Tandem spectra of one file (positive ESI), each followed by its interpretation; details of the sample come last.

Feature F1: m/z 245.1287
mass=70.064, height=14 "C4H8N+"; mass=98.059, height=22 "C5H8NO+"; mass=118.064, height=14 "C8H8N+"; mass=120.080, height=100 "C8H10N+"; mass=121.081, height=8; mass=130.065, height=17 "C9H8N+"; mass=132.079, height=34; mass=142.064, height=8 "C10H8N+"; mass=143.072, height=7; mass=144.081, height=13 "C10H10N+"; mass=146.059, height=51 "C9H8NO+ (C5H9NO lost)"; mass=153.066, height=9 "C7H9N2O2+ (C7H8 lost)"; mass=154.074, height=83 "C7H10N2O2+•"; mass=159.092, height=51 "C10H11N2+ (C4H6O2 lost)"; mass=170.060, height=19 "C11H8NO+ (C3H9NO lost)"; mass=172.112, height=18 "C12H14N+ (C2H3NO2 lost)"; mass=188.071, height=27 "C11H10NO2+ (C3H7N lost)"; mass=245.127, height=14 "C14H17N2O2+ precursor"
-> Likely cyclo(L-Phe-D-Pro), O=C1NC(Cc2ccccc2)C(=O)N2CCCC12 or a close isomer (C14H16N2O2, [M+H]+). tR 197 s.
Structure candidates for C14H16N2O2 [M+H]+, most likely first: 85% cyclo(L-Phe-D-Pro), O=C1NC(Cc2ccccc2)C(=O)N2CCCC12 | 3% 3-benzyl-6-propan-2-ylidenepiperazine-2,5-dione, CC(C)=C1NC(=O)C(Cc2ccccc2)NC1=O | 12% other

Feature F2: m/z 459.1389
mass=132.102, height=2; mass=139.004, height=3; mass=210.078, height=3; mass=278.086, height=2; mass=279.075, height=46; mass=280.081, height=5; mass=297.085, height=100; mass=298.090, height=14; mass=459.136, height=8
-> Losses from the precursor: C6H10O5 to 297.085, C6H12O6 to 279.075. tR 266 s.

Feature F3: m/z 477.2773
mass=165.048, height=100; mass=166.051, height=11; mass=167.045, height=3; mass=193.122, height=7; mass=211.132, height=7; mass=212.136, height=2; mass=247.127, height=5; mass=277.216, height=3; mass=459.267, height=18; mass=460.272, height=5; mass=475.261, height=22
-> Tentative formulas, best first: C26H41N2O4S+, score 0.11. tR 339 s.

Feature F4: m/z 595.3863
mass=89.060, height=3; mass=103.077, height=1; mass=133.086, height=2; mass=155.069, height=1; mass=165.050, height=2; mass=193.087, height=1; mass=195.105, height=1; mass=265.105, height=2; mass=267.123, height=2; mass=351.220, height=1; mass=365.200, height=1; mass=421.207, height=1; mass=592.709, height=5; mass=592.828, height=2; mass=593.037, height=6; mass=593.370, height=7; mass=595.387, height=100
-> By mass alone: 133.086 C6H13O3+, 89.060 C4H9O2+. Commonly read as 133.086 (polyethylene glycol unit), 89.060 (polyethylene glycol unit), though other structures fit. tR 425 s.

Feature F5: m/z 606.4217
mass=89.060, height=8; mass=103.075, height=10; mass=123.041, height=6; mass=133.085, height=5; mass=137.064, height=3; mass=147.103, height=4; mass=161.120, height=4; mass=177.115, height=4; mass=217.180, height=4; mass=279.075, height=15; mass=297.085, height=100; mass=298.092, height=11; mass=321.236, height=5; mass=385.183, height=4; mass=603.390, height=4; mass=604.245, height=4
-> By mass alone: 103.075 C5H11O2+, 89.060 C4H9O2+. tR 435 s.

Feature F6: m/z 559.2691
mass=109.101, height=6 "C8H13+"; mass=137.096, height=11 "C9H13O+"; mass=375.124, height=6; mass=417.173, height=7; mass=431.187, height=23; mass=432.187, height=7; mass=455.186, height=9; mass=457.199, height=34 "C29H29O5+"; mass=458.203, height=11; mass=471.250, height=8; mass=485.268, height=9 "C32H37O4+ (C2H2O3 lost)"; mass=499.244, height=13; mass=513.263, height=100 "C33H37O5+ (CH2O2 lost)"; mass=514.267, height=30; mass=515.267, height=7; mass=523.249, height=12; mass=541.259, height=48 "C34H37O6+ (H2O lost)"; mass=542.261, height=15
-> Best ion formula, uncertain: C34H39O7+. tR 450 s.
Structure candidates for C34H38O7 [M+H]+, most likely first: 22% CC1(C)CCCC2(C)C3=CC(=O)C(=O)C(=C4C(=O)C5C(C)(C)CCCC5(C)c5cc(O)c(O)cc54)C3=C(O)C(O)=C12 | 6% CC(=O)C1=C(O)C2(O)C(=O)C3=C(O)c4c(O)ccc(-c5ccc(C(C)C)cc5)c4CC3(C)CC2(C)C(C(C)C)C1=O | 72% other

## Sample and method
Source: Ceratotherium simum simum
MS platform: maXis
Preparation in this study: Serum extracted with methanol; C18 reversed-phase UHPLC on Bruker maXis Q-TOF, positive mode LC-MS/MS.
Study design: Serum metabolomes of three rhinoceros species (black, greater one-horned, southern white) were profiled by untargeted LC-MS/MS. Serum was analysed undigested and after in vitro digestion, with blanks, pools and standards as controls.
Material: serum
Extract: methanol
Treatment: digested
Project: SD Zoo - Rhino serum - 2020
Keywords: Rhino, serum metabolome
Repository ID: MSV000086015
